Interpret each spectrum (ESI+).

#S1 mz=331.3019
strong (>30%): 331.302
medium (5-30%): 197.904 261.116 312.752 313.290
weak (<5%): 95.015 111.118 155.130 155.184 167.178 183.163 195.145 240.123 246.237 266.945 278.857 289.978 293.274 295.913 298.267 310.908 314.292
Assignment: Precursor loses H2O to 313.290. Fragments with one fitting formula: 167.178 C12H23+, 111.118 C8H15+. No confident formula. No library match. RT = 415 s

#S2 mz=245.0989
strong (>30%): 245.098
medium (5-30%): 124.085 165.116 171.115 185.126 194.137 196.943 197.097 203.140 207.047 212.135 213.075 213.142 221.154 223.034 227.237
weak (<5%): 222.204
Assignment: Precursor loses CH4O to 213.075, CH4S to 197.097. No confident formula. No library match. RT = 405 s

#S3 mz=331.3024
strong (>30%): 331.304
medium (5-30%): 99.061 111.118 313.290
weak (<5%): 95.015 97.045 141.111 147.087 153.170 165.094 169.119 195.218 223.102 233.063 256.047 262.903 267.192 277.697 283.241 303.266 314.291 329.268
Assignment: Precursor loses H2O to 313.290. Fragments with one fitting formula: 111.118 C8H15+. No confident formula. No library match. RT = 418 s

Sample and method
Acquired on: maXis
Run details: run type: blank; method: C18 reverse phase, ESI positive, maXis
Data set: Shiseido skin samples
Tags: skin, beauty products
